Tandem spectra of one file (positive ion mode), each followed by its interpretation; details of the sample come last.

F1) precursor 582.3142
strong (>30%): 70.0659 [C4H8N+] 86.0972 [C5H12N+]
medium (5-30%): 102.0553 [C4H8NO2+] 116.0714 [C5H10NO2+] 120.0812 [C8H10N+] 181.0979 [C9H13N2O2+] 199.1809 [C11H23N2O+] 209.0926 [C10H13N2O3+] 227.1037 [C10H15N2O4+] 261.1466 [C11H21N2O5+] 294.1835
weak (<5%): 72.0816 [C4H10N+] 84.0452 197.1294 227.1764 241.0824 [C10H13N2O5+] 370.1232 420.1020
Identity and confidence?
C27H44N5O9+; most likely C27H43N5O9 as [M+H]+. No structure assigned. (p = 0.85). It comes off at 8.5 min.

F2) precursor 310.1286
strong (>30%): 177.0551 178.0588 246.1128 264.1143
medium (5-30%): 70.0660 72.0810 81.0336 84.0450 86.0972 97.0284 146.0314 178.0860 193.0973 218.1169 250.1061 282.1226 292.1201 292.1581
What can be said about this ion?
Ion formula probably C15H20NO6+. It comes off at 8.5 min.

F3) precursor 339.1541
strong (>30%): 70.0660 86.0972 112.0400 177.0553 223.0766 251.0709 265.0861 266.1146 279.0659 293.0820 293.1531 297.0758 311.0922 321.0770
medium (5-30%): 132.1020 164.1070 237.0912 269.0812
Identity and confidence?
Ion formula probably C16H23N2O6+. A better scan would help confirm this. It comes off at 8.5 min.

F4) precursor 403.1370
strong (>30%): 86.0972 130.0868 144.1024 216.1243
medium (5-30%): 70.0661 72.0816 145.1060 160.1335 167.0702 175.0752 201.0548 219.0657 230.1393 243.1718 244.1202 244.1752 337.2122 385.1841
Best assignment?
Fragments with one fitting formula: 144.1024 C7H14NO2+, 130.0868 C6H12NO2+, 86.0972 C5H12N+, 72.0816 C4H10N+, 70.0661 C4H8N+. Possible markers: 86.0972 (leucine or isoleucine immonium), 70.0661 (proline immonium). It comes off at 8.5 min.

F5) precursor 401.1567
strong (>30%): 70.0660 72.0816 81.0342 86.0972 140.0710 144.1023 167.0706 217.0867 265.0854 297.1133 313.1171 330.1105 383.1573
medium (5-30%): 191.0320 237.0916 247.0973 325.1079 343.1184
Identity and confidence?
Fragments with one fitting formula: 144.1023 C7H14NO2+, 140.0710 C7H10NO2+, 86.0972 C5H12N+, 81.0342 C5H5O+, 72.0816 C4H10N+, 70.0660 C4H8N+. Possible markers: 86.0972 (leucine or isoleucine immonium), 70.0660 (proline immonium). It comes off at 8.5 min.

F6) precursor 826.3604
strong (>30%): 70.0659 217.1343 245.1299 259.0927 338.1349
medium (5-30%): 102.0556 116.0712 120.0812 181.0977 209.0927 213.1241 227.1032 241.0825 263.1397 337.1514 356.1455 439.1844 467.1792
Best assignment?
Fragments with one fitting formula: 120.0812 C8H10N+, 116.0712 C5H10NO2+, 102.0556 C4H8NO2+, 70.0659 C4H8N+. Possible markers: 70.0659 (proline immonium). It comes off at 8.5 min.

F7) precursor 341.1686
strong (>30%): 86.0972 [C5H12N+] 132.1023 [C6H14NO2+] 183.1135 [C9H15N2O2+ (C5H11NaO4 lost)] 324.1350
medium (5-30%): 70.0660 [C4H8N+] 72.0816 [C4H10N+] 84.0450 [C4H6NO+] 118.0867 [C5H12NO2+] 128.0346 [C5H6NO3+] 149.0602 [C9H9O2+ (C5H17N2NaO4 lost)] 166.1235 [C10H16NO+ (C4H10NNaO5 lost)] 183.0927 [C12H11N2+ (C2H15NaO6 lost)] 197.1290 [C10H17N2O2+ (C4H9NaO4 lost)] 245.1133 [C10H17N2O5+ (C4H9NaO lost)] 265.0863 278.1292 323.0987 323.1414
Annotation?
Ion formula probably C14H26N2NaO6+. This spectrum alone may not be enough to confirm it. (p = 0.70). It comes off at 8.5 min.

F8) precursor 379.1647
strong (>30%): 111.0446 [C6H7O2+] 137.0602 [C8H9O2+] 179.0708 [C10H11O3+] 183.0925 [C12H11N2+ (C10H12O4 lost)] 291.1115
medium (5-30%): 70.0659 [C4H8N+] 72.0816 [C4H10N+] 86.0972 [C5H12N+] 109.0290 [C6H5O2+] 151.0758 [C9H11O2+] 165.1028 [C9H13N2O+] 183.1131 [C9H15N2O2+ (C13H8O2 lost)] 185.1651 186.1690 197.0605 [C13H9O2+ (C9H14N2O2 lost)] 221.1297 [C12H17N2O2+ (C10H6O2 lost)] 335.1036 [C19H15N2O4+ (C3H8 lost)]
weak (<5%): 120.0813 [C8H10N+]
What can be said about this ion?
Ion formula probably C22H23N2O4+. Another ion of the same compound would help confirm this. (p = 0.67). It comes off at 8.5 min.

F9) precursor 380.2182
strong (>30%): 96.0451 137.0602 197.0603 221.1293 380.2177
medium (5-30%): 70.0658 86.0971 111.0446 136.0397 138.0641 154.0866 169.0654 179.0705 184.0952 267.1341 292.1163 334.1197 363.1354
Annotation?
Fragments with one fitting formula: 154.0866 C8H12NO2+, 111.0446 C6H7O2+, 96.0451 C5H6NO+, 86.0971 C5H12N+, 70.0658 C4H8N+. Possible markers: 86.0971 (leucine or isoleucine immonium), 70.0658 (proline immonium). Candidate ion formulas, none certain: C19H30N3O5+ (81% of fragment height). It comes off at 8.5 min.

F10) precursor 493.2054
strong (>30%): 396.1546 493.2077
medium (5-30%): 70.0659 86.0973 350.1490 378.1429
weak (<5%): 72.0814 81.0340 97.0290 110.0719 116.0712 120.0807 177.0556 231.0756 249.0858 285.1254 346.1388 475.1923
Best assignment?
Fragments with one fitting formula: 116.0712 C5H10NO2+, 110.0719 C5H8N3+, 86.0973 C5H12N+, 72.0814 C4H10N+, 70.0659 C4H8N+. Possible markers: 86.0973 (leucine or isoleucine immonium), 70.0659 (proline immonium). Candidate ion formulas, none certain: C19H34N4O9P+ (93% of fragment height); C24H30N4NaO6+ (97% of fragment height). It comes off at 8.5 min.

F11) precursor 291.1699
strong (>30%): 82.0659 [C5H8N+] 210.0766 291.1718 [precursor]
medium (5-30%): 98.0972 [C6H12N+ (C10H11NO3 lost)] 107.0608 [C6H7N2+ (C10H16O3 lost)] 109.0290 [C6H5O2+ (C10H18N2O lost)] 124.0396 [C6H6NO2+ (C10H17NO lost)] 125.0434 152.0711 [C8H10NO2+ (C8H13NO lost)] 170.0578 185.0811 192.1023 [C11H14NO2+ (C5H9NO lost)] 195.0530 245.1009 246.1130 [C14H16NO3+ (C2H7N lost)] 256.0977 274.1084
weak (<5%): 214.0866 [C13H12NO2+ (C3H11NO lost)]
Which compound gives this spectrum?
C16H23N2O3+; most likely C16H22N2O3 as [M+H]+. No structure assigned. (p = 0.81). It comes off at 8.5 min.

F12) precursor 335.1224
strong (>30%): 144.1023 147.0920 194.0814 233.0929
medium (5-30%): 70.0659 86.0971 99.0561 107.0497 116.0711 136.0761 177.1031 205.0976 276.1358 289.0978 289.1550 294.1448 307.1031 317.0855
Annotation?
Fragments with one fitting formula: 147.0920 C9H11N2+, 144.1023 C7H14NO2+, 136.0761 C8H10NO+, 116.0711 C5H10NO2+, 107.0497 C7H7O+, 99.0561 C4H7N2O+, 86.0971 C5H12N+, 70.0659 C4H8N+. Possible markers: 136.0761 (tyrosine immonium), 86.0971 (leucine or isoleucine immonium). Candidate ion formulas, none certain: C16H19N2O6+ (69% of fragment height). It comes off at 8.5 min.

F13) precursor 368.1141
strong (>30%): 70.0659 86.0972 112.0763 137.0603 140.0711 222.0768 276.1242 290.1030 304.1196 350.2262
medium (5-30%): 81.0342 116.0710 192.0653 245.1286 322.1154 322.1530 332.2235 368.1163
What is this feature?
Candidate ion formulas, none certain: C20H18NO6+ (71% of fragment height). If right, neutral C20H17NO6, [M+H]+. If C20H18NO6+: fragment formulas: 222.0768 C11H12NO4+, 140.0711 C7H10NO2+, 137.0603 C8H9O2+, 116.0710 C5H10NO2+, 112.0763 C6H10NO+, 81.0342 C5H5O+, 70.0659 C4H8N+. It comes off at 8.5 min.

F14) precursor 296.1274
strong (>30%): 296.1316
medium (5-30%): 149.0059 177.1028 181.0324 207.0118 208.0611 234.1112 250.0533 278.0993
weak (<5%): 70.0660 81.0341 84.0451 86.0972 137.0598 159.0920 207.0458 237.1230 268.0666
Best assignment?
Fragments with one fitting formula: 159.0920 C10H11N2+, 86.0972 C5H12N+, 84.0451 C4H6NO+, 81.0341 C5H5O+, 70.0660 C4H8N+. It comes off at 8.5 min.

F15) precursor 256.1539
strong (>30%): 70.0659 [C4H8N+ (C9H14O4 lost)]
medium (5-30%): 86.0973 [C5H12N+ (C8H10O4 lost)] 125.0239 [C6H5O3+ (C7H17NO lost)] 142.0505 [C6H8NO3+ (C7H14O lost)] 160.1338 [C8H18NO2+ (C5H4O2 lost)] 178.1061 182.0974 183.1498 196.1165 210.0920 210.1133 [C11H16NO3+ (C2H6O lost)] 214.0879 228.1031 238.0853 238.1293
weak (<5%): 72.0816 81.0340 [C5H5O+ (C8H17NO3 lost)] 177.1028
Best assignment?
Ion formula probably C13H22NO4+. Another ion of the same compound would help confirm this. (p = 0.89). It comes off at 8.5 min.

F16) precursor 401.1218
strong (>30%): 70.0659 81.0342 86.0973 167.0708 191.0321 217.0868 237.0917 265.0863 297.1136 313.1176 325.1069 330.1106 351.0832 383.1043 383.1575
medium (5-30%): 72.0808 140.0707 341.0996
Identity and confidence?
Fragments with one fitting formula: 86.0973 C5H12N+, 81.0342 C5H5O+, 72.0808 C4H10N+, 70.0659 C4H8N+. Possible markers: 86.0973 (leucine or isoleucine immonium), 70.0659 (proline immonium). It comes off at 8.5 min.

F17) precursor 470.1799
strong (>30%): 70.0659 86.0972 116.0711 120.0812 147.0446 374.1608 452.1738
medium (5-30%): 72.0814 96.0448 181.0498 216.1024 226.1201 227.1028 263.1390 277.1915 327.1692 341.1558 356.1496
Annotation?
Fragments with one fitting formula: 120.0812 C8H10N+, 116.0711 C5H10NO2+, 96.0448 C5H6NO+, 86.0972 C5H12N+, 72.0814 C4H10N+, 70.0659 C4H8N+. Possible markers: 120.0812 (phenylalanine immonium), 86.0972 (leucine or isoleucine immonium), 70.0659 (proline immonium). It comes off at 8.5 min.

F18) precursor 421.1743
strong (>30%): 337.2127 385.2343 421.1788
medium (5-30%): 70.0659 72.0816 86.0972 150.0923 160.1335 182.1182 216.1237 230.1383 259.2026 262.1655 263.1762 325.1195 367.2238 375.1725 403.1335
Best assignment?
Fragments with one fitting formula: 150.0923 C9H12NO+, 86.0972 C5H12N+, 72.0816 C4H10N+, 70.0659 C4H8N+. Possible markers: 86.0972 (leucine or isoleucine immonium), 70.0659 (proline immonium). It comes off at 8.5 min.

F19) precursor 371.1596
strong (>30%): 164.1075 [C10H14NO+] 196.1337 [C11H18NO2+ (C9H5NO3 lost)] 210.1131 [C11H16NO3+ (C9H7NO2 lost)] 212.1288 [C11H18NO3+ (C9H5NO2 lost)] 323.1974 371.1609 [precursor]
medium (5-30%): 70.0661 [C4H8N+] 81.0343 [C5H5O+] 86.0973 [C5H12N+] 114.0554 [C5H8NO2+] 168.1029 [C9H14NO2+] 186.1127 [C9H16NO3+ (C11H7NO2 lost)] 194.1180 [C11H16NO2+ (C9H7NO3 lost)] 255.1700 258.1345 277.1915 353.1658 353.2081
What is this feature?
Ion formula probably C20H23N2O5+. Another ion of the same compound would help confirm this. (p = 0.56). It comes off at 8.5 min.

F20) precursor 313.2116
strong (>30%): 181.1340 [C10H17N2O+ (C6H12O3 lost)] 313.2130 [precursor]
medium (5-30%): 69.0707 [C5H9+] 86.0972 [C5H12N+] 151.0394 [C8H7O3+ (C8H22N2O lost)] 154.0867 [C8H12NO2+ (C8H17NO2 lost)] 154.1230 [C9H16NO+ (C7H13NO3 lost)] 156.1386 [C9H18NO+ (C7H11NO3 lost)] 180.0660 227.0823 268.1210
weak (<5%): 70.0660 [C4H8N+] 81.0342 [C5H5O+] 199.0872 227.1386 241.1182 270.1366 271.1452
What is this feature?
Ion formula probably C16H29N2O4+. (p = 0.56). It comes off at 8.5 min.

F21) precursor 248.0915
strong (>30%): 84.0451 [C4H6NO+ (C9H8O3 lost)] 109.0289 [C6H5O2+ (C7H9NO2 lost)] 140.0345 [C6H6NO3+ (C7H8O lost)] 159.0808 [C11H11O+ (C2H3NO3 lost)] 187.0759 [C12H11O2+ (CH3NO2 lost)] 202.0867 [C12H12NO2+ (CH2O2 lost)] 230.0816 [C13H12NO3+ (H2O lost)] 230.1402 248.0918 [precursor]
medium (5-30%): 81.0343 [C5H5O+ (C8H9NO3 lost)] 86.0971 145.0653 [C10H9O+ (C3H5NO3 lost)] 189.0911 [C12H13O2+ (CHNO2 lost)] 202.0526 204.0787 [C12H12O3+•] 217.0500 [C12H9O4+ (CH5N lost)] 220.0612 [C11H10NO4+ (C2H4 lost)] 220.0979 [C12H14NO3+ (CO lost)]
What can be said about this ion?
C13H14NO4+; most likely C13H13NO4 as [M+H]+. No structure assigned. (p = 0.71). It comes off at 8.5 min.

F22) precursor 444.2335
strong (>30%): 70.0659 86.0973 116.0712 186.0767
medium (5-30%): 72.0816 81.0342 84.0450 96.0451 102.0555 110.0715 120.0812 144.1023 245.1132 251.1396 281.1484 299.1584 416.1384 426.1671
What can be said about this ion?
Fragments with one fitting formula: 144.1023 C7H14NO2+, 120.0812 C8H10N+, 116.0712 C5H10NO2+, 110.0715 C5H8N3+, 102.0555 C4H8NO2+, 96.0451 C5H6NO+, 86.0973 C5H12N+, 84.0450 C4H6NO+, 81.0342 C5H5O+, 72.0816 C4H10N+, 70.0659 C4H8N+. Possible markers: 120.0812 (phenylalanine immonium), 86.0973 (leucine or isoleucine immonium), 70.0659 (proline immonium). Candidate ion formulas, none certain: C20H34N3O8+ (89% of fragment height). It comes off at 8.5 min.

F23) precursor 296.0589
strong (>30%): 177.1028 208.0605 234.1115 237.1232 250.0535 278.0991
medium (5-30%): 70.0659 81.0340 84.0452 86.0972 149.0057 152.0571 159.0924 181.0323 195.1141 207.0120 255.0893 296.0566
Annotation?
Fragments with one fitting formula: 86.0972 C5H12N+, 84.0452 C4H6NO+, 81.0340 C5H5O+, 70.0659 C4H8N+. Possible markers: 86.0972 (leucine or isoleucine immonium), 84.0452 (glutamate or glutamine fragment), 70.0659 (proline immonium). It comes off at 8.5 min.

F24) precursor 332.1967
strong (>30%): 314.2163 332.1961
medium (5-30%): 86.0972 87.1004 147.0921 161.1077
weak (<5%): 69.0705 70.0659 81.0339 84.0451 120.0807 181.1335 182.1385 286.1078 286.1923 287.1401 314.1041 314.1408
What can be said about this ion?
Fragments with one fitting formula: 161.1077 C10H13N2+, 147.0921 C9H11N2+, 86.0972 C5H12N+, 84.0451 C4H6NO+, 70.0659 C4H8N+. Possible markers: 86.0972 (leucine or isoleucine immonium). It comes off at 8.5 min.

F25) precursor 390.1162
strong (>30%): 70.0660 [C4H8N+] 72.0815 [C4H10N+] 86.0972 [C5H12N+] 120.0814 [C8H10N+] 199.0605 [C9H11O5+ (C8H10NNaO3 lost)] 230.1298 231.1346 244.0591 [C11H11NNaO4+ (C6H10O4 lost)] 244.1459 245.1466 293.1477 312.0854 [C15H15NNaO5+ (C2H6O3 lost)] 323.1975 324.1993 330.0971 [C15H17NNaO6+ (C2H4O2 lost)] 372.1414
medium (5-30%): 81.0338 [C5H5O+] 222.0768 [C11H12NO4+ (C6H9NaO4 lost)]
What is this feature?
Ion formula probably C17H21NNaO8+. Another ion of the same compound would help confirm this. (p = 0.83). It comes off at 8.5 min.

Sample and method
Source given for the study: cereal vinegar sediment (food)
MS platform: Q Exactive HF-X
Run details: extract: 80% methanol; method: positive mode, HSS T3, Q Exactive HF-X; material: cereal vinegar sediment
Dataset: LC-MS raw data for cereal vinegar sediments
Tags: cereal vinegar sediment, LC-MS
Accession: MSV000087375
